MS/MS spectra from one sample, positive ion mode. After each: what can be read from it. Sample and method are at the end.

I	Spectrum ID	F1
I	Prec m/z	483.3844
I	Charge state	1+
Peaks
(57.070, 100) = C4H9+
(73.065, 9) = C4H9O+
(81.067, 8)
(85.102, 34) = C6H13+
(86.098, 9)
(89.059, 68) = C4H9O2+
(90.064, 23)
(99.116, 14) = C7H15+
(113.095, 47) = C7H13O+
(127.075, 9) = C7H11O2+
(127.111, 67) = C8H15O+
(133.084, 61) = C6H13O3+
(134.087, 12)
(177.111, 26) = C8H17O4+
(178.112, 14)
(183.067, 11)
(219.095, 11)
(239.150, 10) = C10H23O6+
(240.145, 8)
(283.177, 33) = C12H27O7+
(284.175, 30)
(451.204, 8)
ID: Ion formula probably C25H55O8+. This ion alone may not settle the call. RT 17.8 min.

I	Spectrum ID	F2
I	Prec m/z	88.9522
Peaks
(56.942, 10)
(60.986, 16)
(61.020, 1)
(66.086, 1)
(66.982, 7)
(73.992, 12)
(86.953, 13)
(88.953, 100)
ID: Reads as inorganic or metal-containing ion. RT 18.1 min.

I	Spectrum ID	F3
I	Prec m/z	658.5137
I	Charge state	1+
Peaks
(57.069, 58) = C4H9+
(87.042, 8) = C4H7O2+
(89.060, 57) = C4H9O2+
(91.074, 8) = C4H11O2+
(99.117, 12) = C7H15+
(113.056, 4)
(117.089, 5) = C6H13O2+
(127.111, 5) = C8H15O+
(133.085, 100) = C6H13O3+
(161.128, 5)
(177.113, 24) = C8H17O4+
(178.115, 8)
(221.140, 6)
(262.252, 6) = C18H32N+
(265.162, 12) = C12H25O6+
(309.187, 4)
(371.224, 4)
(418.311, 4)
(459.277, 31) = C20H43O11+
(477.169, 3)
(497.382, 58)
(595.830, 3)
ID: Ion formula probably C33H72NO11+. A better scan would help confirm this. RT 17.7 min.
Structure candidates for C33H68O11 [M+NH4]+, most likely first: C13-Alcohol-10-ethoxylate, CCCCCCCCCCCCCOCCOCCOCCOCCOCCOCCOCCOCCOCCOCCO: 0.11 | other: 0.89

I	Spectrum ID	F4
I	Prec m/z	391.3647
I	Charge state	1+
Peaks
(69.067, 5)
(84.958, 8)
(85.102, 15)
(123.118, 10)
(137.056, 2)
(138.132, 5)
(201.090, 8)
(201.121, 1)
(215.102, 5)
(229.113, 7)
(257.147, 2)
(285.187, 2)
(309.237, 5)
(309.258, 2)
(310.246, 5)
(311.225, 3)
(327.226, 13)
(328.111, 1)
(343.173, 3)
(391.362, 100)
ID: Ion formula C23H48N2NaO+; adduct and structure open. This ion alone may not settle the call. RT 17.6 min.

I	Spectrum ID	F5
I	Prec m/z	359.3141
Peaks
(57.072, 1)
(188.070, 3)
(267.264, 12)
(296.206, 2)
(310.001, 5)
(314.323, 1)
(326.859, 1)
(327.233, 3)
(327.970, 2)
(341.220, 3)
(341.303, 32) = C21H41O3+ (H2O lost)
(342.768, 1)
(359.315, 100) = C21H43O4+ (precursor)
ID: Likely the lipid MG 18:0 (C21H42O4, [M+H]+). A better scan would help confirm this. RT 17.9 min.

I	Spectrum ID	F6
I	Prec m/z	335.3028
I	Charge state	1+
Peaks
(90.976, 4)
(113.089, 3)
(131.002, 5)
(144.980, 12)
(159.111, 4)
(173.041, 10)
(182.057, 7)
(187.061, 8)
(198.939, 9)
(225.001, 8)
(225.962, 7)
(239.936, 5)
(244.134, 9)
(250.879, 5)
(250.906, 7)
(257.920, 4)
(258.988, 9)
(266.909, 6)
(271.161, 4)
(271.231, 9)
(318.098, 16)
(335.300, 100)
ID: Ion formula probably C19H40N2NaO+. This ion alone may not settle the call. RT 17.9 min.

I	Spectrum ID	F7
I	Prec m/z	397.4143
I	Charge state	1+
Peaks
(57.070, 7) = C4H9+
(67.055, 3) = C5H7+
(86.094, 3) = C5H12N+
(121.101, 5) = C9H13+
(130.156, 3)
(158.189, 16) = C10H24N+
(186.220, 44) = C12H28N+
(187.226, 2)
(207.099, 2)
(214.252, 11) = C14H32N+
(230.912, 2)
(237.929, 5)
(258.836, 2)
(275.880, 2)
(285.146, 2)
(294.857, 3)
(306.937, 4)
(333.156, 10)
(334.152, 3)
(343.191, 7)
(351.262, 4)
(397.414, 100) = C25H53N2O+ (precursor)
ID: Ion C25H53N2O+, likely [M+H]+ of C25H52N2O; structure open. A better scan would help confirm this. RT 18.1 min.
Structure candidates for C25H52N2O [M+H]+, most likely first: 1-decyl-3-tetradecylurea, CCCCCCCCCCCCCCNC(=O)NCCCCCCCCCC: 0.30 | 1,3-didodecylurea, CCCCCCCCCCCCNC(=O)NCCCCCCCCCCCC: 0.24 | other: 0.46

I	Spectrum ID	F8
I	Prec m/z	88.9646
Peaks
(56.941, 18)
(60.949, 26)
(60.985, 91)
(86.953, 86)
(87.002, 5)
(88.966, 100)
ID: Reads as inorganic or metal-containing ion. RT 18.1 min.

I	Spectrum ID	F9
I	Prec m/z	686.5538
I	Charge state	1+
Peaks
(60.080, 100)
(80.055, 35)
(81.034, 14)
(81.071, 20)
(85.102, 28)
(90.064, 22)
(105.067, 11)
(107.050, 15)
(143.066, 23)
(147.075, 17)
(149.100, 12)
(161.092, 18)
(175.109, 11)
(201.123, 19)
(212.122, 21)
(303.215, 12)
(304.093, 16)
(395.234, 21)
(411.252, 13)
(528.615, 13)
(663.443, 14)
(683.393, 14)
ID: Ion formula probably C39H76NO8+. A better scan would help confirm this. RT 17.8 min.

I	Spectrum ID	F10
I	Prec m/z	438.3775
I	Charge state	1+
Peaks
(89.060, 100)
(89.103, 1)
(90.062, 2)
(95.084, 1)
(115.052, 1)
(130.157, 7)
(132.984, 2)
(133.086, 79)
(151.095, 7) = C6H15O4+
(159.079, 2)
(170.187, 4)
(177.110, 10)
(195.121, 11) = C8H19O5+
(221.135, 1)
(228.268, 2)
(239.149, 57) = C10H23O6+
(269.290, 4)
(273.102, 2)
(285.117, 4)
(315.125, 2)
(383.351, 1)
(406.349, 1)
ID: Ion C23H52NO6+, likely [M+NH4]+ of C23H48O6; structure open. Class: Organooxygen compounds. RT 17.6 min.
Structure candidates for C23H48O6 [M+NH4]+, most likely first: 2-[2-[2-[2-(2-tridecoxyethoxy)ethoxy]ethoxy]ethoxy]ethanol, CCCCCCCCCCCCCOCCOCCOCCOCCOCCO: 0.13 | CCCCCCCCCCCC(C)OCCOCCOCCOCCOCCO (in silico): 0.08 | CCCCCCCC(CCCCC)OCCOCCOCCOCCOCCO: 0.03 | other: 0.76

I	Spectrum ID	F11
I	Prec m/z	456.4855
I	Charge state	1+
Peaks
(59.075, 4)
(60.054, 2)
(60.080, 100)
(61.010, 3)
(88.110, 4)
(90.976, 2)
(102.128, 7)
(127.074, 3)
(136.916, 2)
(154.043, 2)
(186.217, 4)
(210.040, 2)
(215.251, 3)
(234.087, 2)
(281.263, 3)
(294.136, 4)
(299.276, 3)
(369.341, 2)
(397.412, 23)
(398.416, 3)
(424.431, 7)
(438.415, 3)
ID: Losses from the precursor: C3H9N to 397.412. RT 17.8 min.

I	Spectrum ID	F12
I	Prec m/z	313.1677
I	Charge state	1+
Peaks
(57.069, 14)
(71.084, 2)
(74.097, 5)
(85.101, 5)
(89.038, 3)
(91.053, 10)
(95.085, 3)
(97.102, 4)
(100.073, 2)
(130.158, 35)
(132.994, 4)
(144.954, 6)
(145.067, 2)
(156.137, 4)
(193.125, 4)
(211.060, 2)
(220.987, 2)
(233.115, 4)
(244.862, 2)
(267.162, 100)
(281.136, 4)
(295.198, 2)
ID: Losses from the precursor: CH2O2 to 267.162. Candidate ion formulas, none certain: C15H26N2O3P+ 0.38; C17H21N4O2+ 0.28. RT 17.7 min.

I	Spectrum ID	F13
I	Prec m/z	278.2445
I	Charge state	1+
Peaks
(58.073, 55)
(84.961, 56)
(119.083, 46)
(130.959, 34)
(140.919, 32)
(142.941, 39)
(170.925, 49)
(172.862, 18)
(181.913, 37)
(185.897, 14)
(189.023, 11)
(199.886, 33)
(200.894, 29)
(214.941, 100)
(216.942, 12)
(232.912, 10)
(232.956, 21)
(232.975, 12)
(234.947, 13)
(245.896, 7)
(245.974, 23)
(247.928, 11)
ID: Ion formula C16H33NNaO+; adduct and structure open. This ion alone may not settle the call. Much of the strong signal is not assigned to this ion. RT 18.0 min.

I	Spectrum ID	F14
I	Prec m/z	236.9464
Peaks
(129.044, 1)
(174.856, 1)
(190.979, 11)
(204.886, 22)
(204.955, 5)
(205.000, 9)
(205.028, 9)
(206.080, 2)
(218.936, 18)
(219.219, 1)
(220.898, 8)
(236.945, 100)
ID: Reads as inorganic or metal-containing ion. RT 18.1 min.

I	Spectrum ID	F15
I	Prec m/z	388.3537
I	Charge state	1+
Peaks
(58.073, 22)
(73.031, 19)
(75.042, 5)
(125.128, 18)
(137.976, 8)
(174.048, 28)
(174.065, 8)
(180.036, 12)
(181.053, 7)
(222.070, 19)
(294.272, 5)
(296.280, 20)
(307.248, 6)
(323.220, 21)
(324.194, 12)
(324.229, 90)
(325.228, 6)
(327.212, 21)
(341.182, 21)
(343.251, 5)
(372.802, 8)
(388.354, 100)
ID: Ion formula probably C24H47NNaO+. This ion alone may not settle the call. Much of the strong signal is not assigned to this ion. RT 17.7 min.

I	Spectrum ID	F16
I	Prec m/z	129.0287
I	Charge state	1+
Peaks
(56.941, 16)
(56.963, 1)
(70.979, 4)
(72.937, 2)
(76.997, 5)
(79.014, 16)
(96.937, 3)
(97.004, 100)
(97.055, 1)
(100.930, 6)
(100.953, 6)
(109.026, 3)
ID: Reads as inorganic or metal-containing ion. A better scan would help confirm this. RT 17.9 min.

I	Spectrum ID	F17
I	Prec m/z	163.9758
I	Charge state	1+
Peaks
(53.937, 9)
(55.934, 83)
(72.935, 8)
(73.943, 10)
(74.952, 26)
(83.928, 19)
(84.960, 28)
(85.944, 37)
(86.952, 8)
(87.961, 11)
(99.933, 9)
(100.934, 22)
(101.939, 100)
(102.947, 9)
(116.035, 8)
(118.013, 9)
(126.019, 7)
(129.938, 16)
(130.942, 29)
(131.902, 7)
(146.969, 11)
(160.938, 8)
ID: Reads as inorganic or metal-containing ion. RT 18.2 min.

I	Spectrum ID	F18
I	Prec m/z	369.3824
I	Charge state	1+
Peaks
(57.068, 7) = C4H9+
(71.083, 2)
(83.083, 3)
(83.093, 1)
(85.103, 2)
(93.071, 6) = C7H9+
(113.133, 4) = C8H17+
(130.159, 22) = C8H20N+
(137.132, 4) = C10H17+
(154.939, 2)
(189.166, 1)
(201.158, 3)
(214.251, 22) = C14H32N+
(217.191, 2)
(258.851, 1)
(258.992, 1)
(259.244, 3)
(287.273, 2)
(305.229, 6)
(318.923, 2)
(337.116, 2)
(369.382, 100) = C23H49N2O+ (precursor)
ID: Ion formula probably C23H49N2O+. A better scan would help confirm this. RT 18.1 min.

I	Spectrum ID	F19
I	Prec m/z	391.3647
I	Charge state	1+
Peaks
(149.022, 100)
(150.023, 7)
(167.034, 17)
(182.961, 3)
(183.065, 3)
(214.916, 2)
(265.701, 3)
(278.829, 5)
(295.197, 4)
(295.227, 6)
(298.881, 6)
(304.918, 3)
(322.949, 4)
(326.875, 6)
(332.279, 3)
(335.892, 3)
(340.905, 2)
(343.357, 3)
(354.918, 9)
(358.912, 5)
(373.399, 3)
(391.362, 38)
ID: Ion formula probably C23H48N2NaO+. This ion alone may not settle the call. RT 18.2 min.

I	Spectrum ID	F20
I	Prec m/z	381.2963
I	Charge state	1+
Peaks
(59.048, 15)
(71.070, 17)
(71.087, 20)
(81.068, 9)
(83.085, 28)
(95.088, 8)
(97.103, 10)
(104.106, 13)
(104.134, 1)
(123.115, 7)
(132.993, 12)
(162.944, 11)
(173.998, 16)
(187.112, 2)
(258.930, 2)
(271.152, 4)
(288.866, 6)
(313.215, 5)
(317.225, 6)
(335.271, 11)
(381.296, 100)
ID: Ion formula probably C21H42NaO4+. This ion alone may not settle the call. RT 17.8 min.

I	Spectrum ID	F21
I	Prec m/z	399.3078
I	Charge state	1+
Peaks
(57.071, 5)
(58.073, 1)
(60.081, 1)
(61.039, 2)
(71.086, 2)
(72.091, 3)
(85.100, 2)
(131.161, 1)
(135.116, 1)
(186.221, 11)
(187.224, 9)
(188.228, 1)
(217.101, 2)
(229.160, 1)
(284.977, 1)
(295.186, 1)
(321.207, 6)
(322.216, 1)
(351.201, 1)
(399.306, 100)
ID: Ion formula C21H44NaO5+; adduct and structure open. This ion alone may not settle the call. RT 17.6 min.

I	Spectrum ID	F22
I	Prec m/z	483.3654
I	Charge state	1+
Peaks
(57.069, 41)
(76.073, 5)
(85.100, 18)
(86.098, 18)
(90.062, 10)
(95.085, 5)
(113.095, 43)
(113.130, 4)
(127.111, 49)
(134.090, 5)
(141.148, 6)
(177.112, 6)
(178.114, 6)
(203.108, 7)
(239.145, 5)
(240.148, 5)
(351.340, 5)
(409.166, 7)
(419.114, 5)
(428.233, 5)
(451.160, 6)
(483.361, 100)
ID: No confident match or formula. RT 17.8 min.

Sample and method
Organism: Mus musculus
MS platform: 6545 Q-TOF LC/MS
Extract: chloroform-methanol-water (1:3:1)
Treatment: LPS-induced ARDS, no EV
Health: ARDS model
Material: bronchoalveolar lavage fluid
Latitude and longitude as deposited: 40.00 N, 83.02 W
Project: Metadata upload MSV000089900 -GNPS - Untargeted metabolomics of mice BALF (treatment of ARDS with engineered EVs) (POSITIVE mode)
